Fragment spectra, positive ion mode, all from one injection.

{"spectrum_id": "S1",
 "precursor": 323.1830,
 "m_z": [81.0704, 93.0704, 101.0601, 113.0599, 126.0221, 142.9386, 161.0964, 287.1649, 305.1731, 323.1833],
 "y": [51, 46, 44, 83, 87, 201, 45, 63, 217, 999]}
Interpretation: Losses from the precursor: H2O to 305.1731. Small ions: 113.0599 C6H9O2+, 101.0601 C5H9O2+, 93.0704 C7H9+, 81.0704 C6H9+. Observed at 401 s.

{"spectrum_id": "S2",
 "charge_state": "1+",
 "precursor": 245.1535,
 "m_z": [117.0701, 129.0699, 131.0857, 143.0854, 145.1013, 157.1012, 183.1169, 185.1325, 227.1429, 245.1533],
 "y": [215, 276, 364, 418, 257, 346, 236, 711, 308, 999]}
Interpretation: Losses from the precursor: H2O to 227.1429, C2H4O2 to 185.1325. Small ions: 157.1012 C12H13+, 145.1013 C11H13+, 143.0854 C11H11+, 131.0857 C10H11+, 129.0699 C10H9+, 117.0701 C9H9+. Observed at 404 s.

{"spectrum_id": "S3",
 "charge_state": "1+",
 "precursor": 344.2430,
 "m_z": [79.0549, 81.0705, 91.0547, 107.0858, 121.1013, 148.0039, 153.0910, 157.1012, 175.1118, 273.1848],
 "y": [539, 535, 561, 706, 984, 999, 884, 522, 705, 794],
 "annotation": ["C6H7+", "C6H9+", "C7H7+", "C8H11+", "", "", "C9H13O2+", "C12H13+", "C12H15O+", "C18H25O2+ loss of H9NO3"]}
Interpretation: C18H34NO5+; most likely C18H30O5 as [M+NH4]+. No structure assigned. (p = 0.92). Observed at 404 s.

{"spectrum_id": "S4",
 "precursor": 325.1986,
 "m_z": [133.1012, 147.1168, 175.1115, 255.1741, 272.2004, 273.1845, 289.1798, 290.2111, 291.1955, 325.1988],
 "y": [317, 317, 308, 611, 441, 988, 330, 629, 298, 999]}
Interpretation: Small ions: 147.1168 C11H15+, 133.1012 C10H13+. Observed at 405 s.

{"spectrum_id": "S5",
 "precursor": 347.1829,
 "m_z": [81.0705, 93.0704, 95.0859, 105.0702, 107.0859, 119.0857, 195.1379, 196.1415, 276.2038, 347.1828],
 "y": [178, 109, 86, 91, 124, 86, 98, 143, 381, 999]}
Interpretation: Small ions: 119.0857 C9H11+, 107.0859 C8H11+, 105.0702 C8H9+, 95.0859 C7H11+, 93.0704 C7H9+, 81.0705 C6H9+. Observed at 408 s.

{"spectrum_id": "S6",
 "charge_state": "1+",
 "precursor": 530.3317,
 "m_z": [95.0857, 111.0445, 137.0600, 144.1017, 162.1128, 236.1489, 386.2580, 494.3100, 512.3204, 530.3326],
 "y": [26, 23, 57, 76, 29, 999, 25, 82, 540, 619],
 "annotation": ["", "", "C8H9O2+", "C7H14NO2+", "", "C10H22NO5+", "", "", "", "precursor"]}
Interpretation: Tentative composition C27H48NO9+. (p = 0.69). Observed at 412 s.

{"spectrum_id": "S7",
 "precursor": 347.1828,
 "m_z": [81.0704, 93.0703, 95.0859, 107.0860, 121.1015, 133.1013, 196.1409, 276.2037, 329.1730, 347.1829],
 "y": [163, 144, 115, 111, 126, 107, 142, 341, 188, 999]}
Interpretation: Losses from the precursor: H2O to 329.1730. Small ions: 133.1013 C10H13+, 107.0860 C8H11+, 95.0859 C7H11+, 93.0703 C7H9+, 81.0704 C6H9+. Observed at 418 s.

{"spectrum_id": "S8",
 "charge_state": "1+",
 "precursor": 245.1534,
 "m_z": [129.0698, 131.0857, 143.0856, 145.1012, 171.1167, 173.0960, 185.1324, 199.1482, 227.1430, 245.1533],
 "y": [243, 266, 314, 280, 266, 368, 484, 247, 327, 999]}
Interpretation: Losses from the precursor: H2O to 227.1430, CH2O2 to 199.1482, C2H4O2 to 185.1324. Small ions: 171.1167 C13H15+, 145.1012 C11H13+, 143.0856 C11H11+, 131.0857 C10H11+, 129.0698 C10H9+. Observed at 423 s.

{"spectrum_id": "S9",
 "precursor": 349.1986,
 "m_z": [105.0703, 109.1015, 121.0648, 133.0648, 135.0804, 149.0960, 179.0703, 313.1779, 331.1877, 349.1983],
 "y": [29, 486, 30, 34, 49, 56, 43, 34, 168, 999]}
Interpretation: Losses from the precursor: H2O to 331.1877. Small ions: 149.0960 C10H13O+, 135.0804 C9H11O+, 121.0648 C8H9O+, 109.1015 C8H13+, 105.0703 C8H9+. Formula candidates: C18H30NaO5+, score 0.31. Observed at 425 s.

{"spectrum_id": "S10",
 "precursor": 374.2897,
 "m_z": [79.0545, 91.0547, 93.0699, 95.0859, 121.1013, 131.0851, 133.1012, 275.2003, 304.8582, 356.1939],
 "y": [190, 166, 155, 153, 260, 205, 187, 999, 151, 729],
 "annotation": ["C6H7+", "C7H7+", "C7H9+", "C7H11+", "", "C10H11+", "C10H13+", "C18H27O2+ loss of C2H13NO3", "", ""]}
Interpretation: Tentative composition C20H40NO5+. (p = 0.87). Observed at 426 s.
Structure candidates for C20H36O5 [M+NH4]+, most likely first: PGF1alpha (LMFA03010137), CCCCCC(O)C=CC1C(O)CC(O)C1CCCCCCC(=O)O, p=39%; something else, p=61%

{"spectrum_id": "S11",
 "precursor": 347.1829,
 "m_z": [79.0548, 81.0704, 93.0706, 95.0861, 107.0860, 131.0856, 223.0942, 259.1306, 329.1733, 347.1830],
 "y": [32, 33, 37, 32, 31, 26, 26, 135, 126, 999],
 "annotation": ["C6H7+", "C6H9+", "C7H9+", "C7H11+", "C8H11+", "C10H11+", "C10H16NaO4+", "C14H20NaO3+ loss of C4H8O2", "C18H26NaO4+ loss of H2O", "precursor"]}
Interpretation: C18H28NaO5+; most likely C18H28O5 as [M+Na]+. No structure assigned. (p = 0.87). Observed at 433 s.

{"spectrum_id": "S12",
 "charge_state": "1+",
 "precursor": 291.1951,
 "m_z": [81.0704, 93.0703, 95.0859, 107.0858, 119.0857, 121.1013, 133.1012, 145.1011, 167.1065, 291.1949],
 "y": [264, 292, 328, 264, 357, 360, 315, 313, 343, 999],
 "annotation": ["C6H9+", "C7H9+", "C7H11+", "C8H11+", "C9H11+", "", "C10H13+", "C11H13+", "C10H15O2+", "precursor"]}
Interpretation: Tentatively the lipid FA 18:5;O (C18H26O3, [M+H]+). (p = 0.50). Observed at 435 s.

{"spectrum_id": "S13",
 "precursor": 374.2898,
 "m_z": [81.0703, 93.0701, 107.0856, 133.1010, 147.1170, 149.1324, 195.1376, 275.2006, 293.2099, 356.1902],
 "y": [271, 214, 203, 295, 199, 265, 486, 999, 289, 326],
 "annotation": ["C6H9+", "C7H9+", "C8H11+", "C10H13+", "C11H15+", "C11H17+", "C12H19O2+", "C18H27O2+ loss of C2H13NO3", "", ""]}
Interpretation: Tentative composition C20H40NO5+. (p = 0.83). Observed at 438 s.

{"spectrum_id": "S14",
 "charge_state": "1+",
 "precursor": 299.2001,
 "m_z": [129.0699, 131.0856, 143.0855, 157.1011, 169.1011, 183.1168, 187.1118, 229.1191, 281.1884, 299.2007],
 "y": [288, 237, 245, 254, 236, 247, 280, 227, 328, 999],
 "annotation": ["C10H9+", "C10H11+", "C11H11+", "C12H13+", "C13H13+", "C14H15+", "C13H15O+", "", "", "precursor"]}
Interpretation: Composition C20H27O2+; not identified further. (p = 1.00). Observed at 447 s.

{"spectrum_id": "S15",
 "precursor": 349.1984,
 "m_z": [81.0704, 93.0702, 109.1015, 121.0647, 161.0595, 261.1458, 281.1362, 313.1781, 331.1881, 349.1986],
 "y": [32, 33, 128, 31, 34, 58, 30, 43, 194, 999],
 "annotation": ["C6H9+", "C7H9+", "C8H13+", "C8H9O+", "C10H9O2+", "C14H22NaO3+ loss of C4H8O2", "C13H22NaO5+ loss of C5H8", "", "C18H28NaO4+ loss of H2O", "precursor"]}
Interpretation: Tentative composition C18H30NaO5+. (p = 0.72). Observed at 450 s.

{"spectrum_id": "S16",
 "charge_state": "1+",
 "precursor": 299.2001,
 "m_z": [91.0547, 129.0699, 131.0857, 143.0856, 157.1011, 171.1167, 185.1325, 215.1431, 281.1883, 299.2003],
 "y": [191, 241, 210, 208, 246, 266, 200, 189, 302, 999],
 "annotation": ["C7H7+", "C10H9+", "C10H11+", "C11H11+", "C12H13+", "C13H15+", "C14H17+", "C15H19O+ loss of C5H8O", "", "precursor"]}
Interpretation: Composition C20H27O2+; not identified further. (p = 1.00). Observed at 453 s.

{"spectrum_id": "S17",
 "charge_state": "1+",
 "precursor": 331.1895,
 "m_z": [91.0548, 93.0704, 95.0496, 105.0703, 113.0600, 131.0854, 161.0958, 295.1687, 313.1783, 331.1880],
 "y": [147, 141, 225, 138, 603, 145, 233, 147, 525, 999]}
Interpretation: Losses from the precursor: 2 H2O to 295.1687. Small ions: 161.0958 C11H13O+, 131.0854 C10H11+, 113.0600 C6H9O2+, 105.0703 C8H9+, 95.0496 C6H7O+, 93.0704 C7H9+, 91.0548 C7H7+. Commonly read as 91.0548 (benzyl or tropylium), though other structures fit. Observed at 453 s.

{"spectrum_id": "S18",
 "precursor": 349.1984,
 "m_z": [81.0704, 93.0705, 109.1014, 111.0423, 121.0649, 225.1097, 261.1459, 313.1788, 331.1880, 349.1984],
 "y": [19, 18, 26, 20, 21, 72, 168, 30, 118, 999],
 "annotation": ["C6H9+", "C7H9+", "C8H13+", "C4H8NaO2+", "C8H9O+", "C10H18NaO4+", "C14H22NaO3+ loss of C4H8O2", "", "C18H28NaO4+ loss of H2O", "precursor"]}
Interpretation: Tentative composition C18H30NaO5+. (p = 0.82). Observed at 456 s.

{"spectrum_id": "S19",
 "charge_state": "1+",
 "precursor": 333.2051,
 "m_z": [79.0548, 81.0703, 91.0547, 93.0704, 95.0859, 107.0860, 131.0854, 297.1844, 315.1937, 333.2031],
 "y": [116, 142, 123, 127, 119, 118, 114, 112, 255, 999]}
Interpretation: Losses from the precursor: 2 H2O to 297.1844. Small ions: 131.0854 C10H11+, 107.0860 C8H11+, 95.0859 C7H11+, 93.0704 C7H9+, 91.0547 C7H7+, 81.0703 C6H9+, 79.0548 C6H7+. Commonly read as 91.0547 (benzyl or tropylium), though other structures fit. Observed at 469 s.

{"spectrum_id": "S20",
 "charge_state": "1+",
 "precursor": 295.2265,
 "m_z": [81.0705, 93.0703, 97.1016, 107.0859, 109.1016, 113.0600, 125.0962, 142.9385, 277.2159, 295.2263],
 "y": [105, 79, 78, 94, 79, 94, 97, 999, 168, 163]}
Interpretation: Composition C18H31O3+; not identified further. Some main peaks are unassigned, so the spectrum may be mixed. Observed at 485 s.

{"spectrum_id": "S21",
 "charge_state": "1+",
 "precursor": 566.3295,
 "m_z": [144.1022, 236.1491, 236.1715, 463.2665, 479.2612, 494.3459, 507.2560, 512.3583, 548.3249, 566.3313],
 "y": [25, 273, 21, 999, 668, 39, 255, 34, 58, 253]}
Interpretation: Losses from the precursor: C3H9N to 507.2560. Formula candidates: C28H49NNaO9+, score 0.30. Observed at 490 s.

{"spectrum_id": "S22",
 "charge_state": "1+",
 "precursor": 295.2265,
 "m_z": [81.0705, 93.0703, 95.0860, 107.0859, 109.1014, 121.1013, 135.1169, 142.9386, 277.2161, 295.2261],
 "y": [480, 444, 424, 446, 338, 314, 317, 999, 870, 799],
 "annotation": ["C6H9+", "C7H9+", "C7H11+", "C8H11+", "C8H13+", "", "C10H15+", "", "C18H29O2+ loss of H2O", "precursor"]}
Interpretation: Composition C18H31O3+; not identified further. (p = 1.00). Observed at 492 s.

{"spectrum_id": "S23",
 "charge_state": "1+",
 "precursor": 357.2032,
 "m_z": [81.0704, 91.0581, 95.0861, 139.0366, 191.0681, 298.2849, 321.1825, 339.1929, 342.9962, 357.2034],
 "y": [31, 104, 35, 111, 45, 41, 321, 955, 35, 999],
 "annotation": ["", "", "", "C5H8NaO3+", "C9H12NaO3+", "", "", "C20H28NaO3+ loss of H2O", "", "precursor"]}
Interpretation: C20H30NaO4+; most likely C20H30O4 as [M+Na]+. No structure assigned. This scan alone may not settle the call. (p = 0.75). Observed at 498 s.

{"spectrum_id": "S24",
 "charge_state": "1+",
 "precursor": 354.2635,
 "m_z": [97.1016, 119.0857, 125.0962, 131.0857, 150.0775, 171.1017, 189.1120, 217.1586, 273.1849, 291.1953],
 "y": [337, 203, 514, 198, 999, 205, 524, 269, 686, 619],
 "annotation": ["C7H13+", "C9H11+", "C8H13O+", "C10H11+", "", "C9H15O3+", "C9H17O4+", "", "C18H25O2+ loss of C2H11NO2", "C18H27O3+ loss of C2H9NO"]}
Interpretation: C20H36NO4+; most likely C20H32O4 as [M+NH4]+. No structure assigned. (p = 0.75). Observed at 505 s.

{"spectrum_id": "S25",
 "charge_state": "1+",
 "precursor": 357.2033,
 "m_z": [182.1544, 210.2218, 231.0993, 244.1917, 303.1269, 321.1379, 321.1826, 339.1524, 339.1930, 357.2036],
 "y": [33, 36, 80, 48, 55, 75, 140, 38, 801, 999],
 "annotation": ["", "", "C12H16NaO3+", "", "", "", "", "", "C20H28NaO3+ loss of H2O", "precursor"]}
Interpretation: C20H30NaO4+; most likely C20H30O4 as [M+Na]+. No structure assigned. (p = 0.81). Observed at 505 s.

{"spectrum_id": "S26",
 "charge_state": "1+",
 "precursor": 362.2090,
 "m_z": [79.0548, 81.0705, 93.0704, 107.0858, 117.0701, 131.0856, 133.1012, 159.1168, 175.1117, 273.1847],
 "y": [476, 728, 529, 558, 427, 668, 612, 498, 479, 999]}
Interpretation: Small ions: 159.1168 C12H15+, 133.1012 C10H13+, 131.0856 C10H11+, 117.0701 C9H9+, 107.0858 C8H11+, 93.0704 C7H9+, 81.0705 C6H9+, 79.0548 C6H7+. Formula candidates: C17H33NO5P+, score 0.41. Observed at 507 s.

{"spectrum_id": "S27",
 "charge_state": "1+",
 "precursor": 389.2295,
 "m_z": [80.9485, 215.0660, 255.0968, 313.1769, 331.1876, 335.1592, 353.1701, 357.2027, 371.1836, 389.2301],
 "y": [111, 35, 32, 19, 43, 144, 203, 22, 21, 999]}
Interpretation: Tentative composition C21H34NaO5+. Observed at 509 s.

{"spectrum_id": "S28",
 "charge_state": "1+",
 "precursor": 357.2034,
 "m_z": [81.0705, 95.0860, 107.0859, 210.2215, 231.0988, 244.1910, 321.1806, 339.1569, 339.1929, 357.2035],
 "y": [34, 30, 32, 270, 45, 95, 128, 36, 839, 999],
 "annotation": ["C6H9+", "", "", "", "C12H16NaO3+", "", "", "", "C20H28NaO3+ loss of H2O", "precursor"]}
Interpretation: C20H30NaO4+; most likely C20H30O4 as [M+Na]+. No structure assigned. (p = 0.79). Observed at 511 s.

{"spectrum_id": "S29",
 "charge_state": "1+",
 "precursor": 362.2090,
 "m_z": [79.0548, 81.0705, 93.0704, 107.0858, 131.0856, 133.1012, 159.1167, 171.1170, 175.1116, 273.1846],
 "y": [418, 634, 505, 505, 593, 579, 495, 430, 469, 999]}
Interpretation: Small ions: 171.1170 C13H15+, 159.1167 C12H15+, 133.1012 C10H13+, 131.0856 C10H11+, 107.0858 C8H11+, 93.0704 C7H9+, 81.0705 C6H9+, 79.0548 C6H7+. Observed at 518 s.

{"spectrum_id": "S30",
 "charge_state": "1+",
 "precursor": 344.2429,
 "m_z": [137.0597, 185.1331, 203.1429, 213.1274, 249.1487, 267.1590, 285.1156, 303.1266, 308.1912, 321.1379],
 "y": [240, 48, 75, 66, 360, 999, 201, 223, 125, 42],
 "annotation": ["C8H9O2+", "C14H17+", "", "C15H17O+", "C15H21O3+ loss of C3H13NO2", "C15H23O4+ loss of C3H11NO", "", "", "", ""]}
Interpretation: C18H34NO5+; most likely C18H30O5 as [M+NH4]+. No structure assigned. (p = 0.82). Observed at 532 s.

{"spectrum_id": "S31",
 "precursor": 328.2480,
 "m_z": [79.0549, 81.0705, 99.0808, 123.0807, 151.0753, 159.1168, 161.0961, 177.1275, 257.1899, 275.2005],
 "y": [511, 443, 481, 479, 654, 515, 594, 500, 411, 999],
 "annotation": ["C6H7+", "C6H9+", "C6H11O+", "C8H11O+", "C9H11O2+", "C12H15+", "C11H13O+", "C12H17O+", "C18H25O+ loss of H9NO3", "C18H27O2+ loss of 2 H2O + NH3"]}
Interpretation: C18H34NO4+; most likely C18H30O4 as [M+NH4]+. No structure assigned. (p = 0.90). Observed at 534 s.

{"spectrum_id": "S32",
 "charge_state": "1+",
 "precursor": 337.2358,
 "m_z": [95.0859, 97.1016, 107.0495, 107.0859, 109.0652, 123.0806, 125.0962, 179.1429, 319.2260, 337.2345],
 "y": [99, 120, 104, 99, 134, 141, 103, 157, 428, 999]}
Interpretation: Losses from the precursor: H2O to 319.2260. Small ions: 125.0962 C8H13O+, 123.0806 C8H11O+, 109.0652 C7H9O+, 107.0859 C8H11+, 107.0495 C7H7O+, 97.1016 C7H13+, 95.0859 C7H11+. Observed at 537 s.

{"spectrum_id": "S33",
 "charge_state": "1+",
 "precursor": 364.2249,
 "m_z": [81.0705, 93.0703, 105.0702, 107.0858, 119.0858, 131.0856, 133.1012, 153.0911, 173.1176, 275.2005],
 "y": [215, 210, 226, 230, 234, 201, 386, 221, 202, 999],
 "annotation": ["C6H9+", "C7H9+", "C8H9+", "C8H11+", "C9H11+", "C10H11+", "C10H13+", "C9H13O2+", "C9H17O3+", ""]}
Interpretation: Tentative composition C18H35ClNO4+. (p = 0.74). Observed at 537 s.

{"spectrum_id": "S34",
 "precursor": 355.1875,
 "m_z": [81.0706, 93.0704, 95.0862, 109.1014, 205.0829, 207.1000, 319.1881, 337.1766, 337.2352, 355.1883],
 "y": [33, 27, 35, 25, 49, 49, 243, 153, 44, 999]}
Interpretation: C20H28NaO4+; most likely C20H28O4 as [M+Na]+. No structure assigned. Observed at 540 s.

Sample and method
Source given for the study: environmental samples
Acquired on: Q Exactive
Study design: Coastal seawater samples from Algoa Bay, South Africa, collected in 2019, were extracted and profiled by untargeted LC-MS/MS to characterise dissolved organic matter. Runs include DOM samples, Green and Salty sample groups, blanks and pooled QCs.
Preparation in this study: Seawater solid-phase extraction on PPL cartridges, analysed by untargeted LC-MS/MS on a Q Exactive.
Extract: PPL solid-phase extraction
Material: coastal sea water DOM
Dataset: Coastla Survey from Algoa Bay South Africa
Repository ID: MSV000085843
